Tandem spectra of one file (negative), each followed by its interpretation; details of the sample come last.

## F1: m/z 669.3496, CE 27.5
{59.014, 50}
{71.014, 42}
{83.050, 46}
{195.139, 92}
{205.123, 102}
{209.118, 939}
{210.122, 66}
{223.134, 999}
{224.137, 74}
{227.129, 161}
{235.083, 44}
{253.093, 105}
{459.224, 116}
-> Best ion formula, uncertain: C34H53O13-. Confidence 0.56.
Peaks:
  459.224: C22H35O10-
  253.093: C9H17O8-
  235.083: C9H15O7-
  227.129: C12H19O4-
  223.134: C13H19O3-
  209.118: C12H17O3-
  205.123: C13H17O2-
  195.139: C12H19O2-
  83.050: C5H7O-
  71.014: C3H3O2-
  59.014: C2H3O2-

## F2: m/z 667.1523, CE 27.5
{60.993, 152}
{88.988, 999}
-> Candidate ion formulas, none certain: C29H31O18- (90% of fragment height). Top candidate: [M-H]- of C29H32O18. Under C29H31O18-: fragments: 88.988 C2HO4-, 60.993 CHO3-. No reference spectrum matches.

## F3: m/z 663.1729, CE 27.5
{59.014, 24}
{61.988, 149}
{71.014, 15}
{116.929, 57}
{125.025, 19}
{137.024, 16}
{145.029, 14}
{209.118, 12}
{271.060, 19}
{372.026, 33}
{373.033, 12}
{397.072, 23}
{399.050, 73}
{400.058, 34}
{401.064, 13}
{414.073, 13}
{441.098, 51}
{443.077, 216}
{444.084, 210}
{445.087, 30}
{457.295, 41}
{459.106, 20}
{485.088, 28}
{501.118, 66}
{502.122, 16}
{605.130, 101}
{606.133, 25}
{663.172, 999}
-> Small ions: 125.025 C6H5O3-, 71.014 C3H3O2-, 59.014 C2H3O2-. Formula: undetermined. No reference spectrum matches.

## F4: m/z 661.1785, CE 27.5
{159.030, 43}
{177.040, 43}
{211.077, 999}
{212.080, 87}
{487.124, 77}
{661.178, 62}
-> Candidate ion formulas, none certain: C32H29N4O12- (100% of fragment height). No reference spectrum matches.

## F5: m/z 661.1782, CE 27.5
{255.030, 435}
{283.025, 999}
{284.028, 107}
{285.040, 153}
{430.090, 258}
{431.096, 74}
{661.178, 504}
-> Tentatively Kaempferol 3-(2'',3''-diacetylrhamnoside)-7-rhamnoside, CC(=O)OC1C(Oc2c(-c3ccc(O)cc3)oc3cc(OC4OC(C)C(O)C(O)C4O)cc(O)c3c2=O)OC(C)C(O)C1OC(C)=O or a related isomer (C31H34O16, [M-H]-). Class: Flavonoids. Confidence 0.53.
Structure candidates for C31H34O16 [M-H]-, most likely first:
  Kaempferol 3-(2'',3''-diacetylrhamnoside)-7-rhamnoside, CC(=O)OC1C(Oc2c(-c3ccc(O)cc3)oc3cc(OC4OC(C)C(O)C(O)C4O)cc(O)c3c2=O)OC(C)C(O)C1OC(C)=O 0.13
  Crassirhizomoside B, CC(=O)OC1C(C)OC(Oc2c(-c3ccc(O)cc3)oc3cc(OC4OC(C)C(O)C(O)C4O)cc(O)c3c2=O)C(O)C1OC(C)=O 0.08
  none of these 0.79
Peaks:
  661.178: C31H33O16- precursor
  430.090: C21H18O10-•
  285.040: C15H9O6-

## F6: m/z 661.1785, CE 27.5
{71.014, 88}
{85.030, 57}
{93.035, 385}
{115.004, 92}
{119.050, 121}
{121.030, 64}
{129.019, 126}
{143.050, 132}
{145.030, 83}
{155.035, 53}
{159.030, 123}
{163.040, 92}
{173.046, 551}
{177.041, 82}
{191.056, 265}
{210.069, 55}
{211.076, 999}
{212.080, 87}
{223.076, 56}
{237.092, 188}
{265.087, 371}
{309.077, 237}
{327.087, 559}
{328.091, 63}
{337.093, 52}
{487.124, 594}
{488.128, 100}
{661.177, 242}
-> Candidate ion formulas, none certain: C31H33O16- (94% of fragment height). Top candidate: [M-H]- of C31H34O16. Under C31H33O16-: assigned ions: 487.124 C24H23O11-, 337.093 C16H17O8-, 327.087 C18H15O6-, 309.077 C18H13O5-, 265.087 C17H13O3-, 237.092 C16H13O2-, 223.076 C15H11O2-, 211.076 C14H11O2-, 191.056 C7H11O6-, 177.041 C6H9O6-, 173.046 C7H9O5-, 163.040 C9H7O3-, 159.030 C6H7O5-, 155.035 C7H7O4-, 145.030 C9H5O2-, 143.050 C10H7O-, 129.019 C5H5O4-, 121.030 C7H5O2-, 119.050 C8H7O-, 115.004 C4H3O4-, 93.035 C6H5O-, 85.030 C4H5O2-, 71.014 C3H3O2-. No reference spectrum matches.

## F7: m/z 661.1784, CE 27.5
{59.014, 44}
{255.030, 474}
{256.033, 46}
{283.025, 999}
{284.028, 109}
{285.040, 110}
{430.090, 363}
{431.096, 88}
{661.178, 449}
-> Tentatively Kaempferol 3-(2'',3''-diacetylrhamnoside)-7-rhamnoside, CC(=O)OC1C(Oc2c(-c3ccc(O)cc3)oc3cc(OC4OC(C)C(O)C(O)C4O)cc(O)c3c2=O)OC(C)C(O)C1OC(C)=O or a related isomer (C31H34O16, [M-H]-). Class: Flavonoids. Confidence 0.53.
Structure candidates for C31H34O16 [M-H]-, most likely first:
  Kaempferol 3-(2'',3''-diacetylrhamnoside)-7-rhamnoside, CC(=O)OC1C(Oc2c(-c3ccc(O)cc3)oc3cc(OC4OC(C)C(O)C(O)C4O)cc(O)c3c2=O)OC(C)C(O)C1OC(C)=O 0.13
  Crassirhizomoside B, CC(=O)OC1C(C)OC(Oc2c(-c3ccc(O)cc3)oc3cc(OC4OC(C)C(O)C(O)C4O)cc(O)c3c2=O)C(O)C1OC(C)=O 0.08
  none of these 0.79
Peaks:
  661.178: C31H33O16- precursor
  430.090: C21H18O10-•
  285.040: C15H9O6-
  59.014: C2H3O2-

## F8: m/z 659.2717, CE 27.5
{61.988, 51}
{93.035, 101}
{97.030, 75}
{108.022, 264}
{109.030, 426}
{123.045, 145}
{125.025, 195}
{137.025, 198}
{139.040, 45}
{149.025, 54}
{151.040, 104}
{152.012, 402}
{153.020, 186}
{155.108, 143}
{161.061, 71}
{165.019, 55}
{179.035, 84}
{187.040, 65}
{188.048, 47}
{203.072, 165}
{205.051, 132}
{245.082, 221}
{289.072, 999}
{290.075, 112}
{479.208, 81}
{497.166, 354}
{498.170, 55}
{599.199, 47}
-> Small ions: 155.108 C9H15O2-, 125.025 C6H5O3-, 123.045 C7H7O2-, 109.030 C6H5O2-, 97.030 C5H5O2-, 93.035 C6H5O-. Candidate ion formulas, none certain: C34H43O13- (100% of fragment height). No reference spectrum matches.
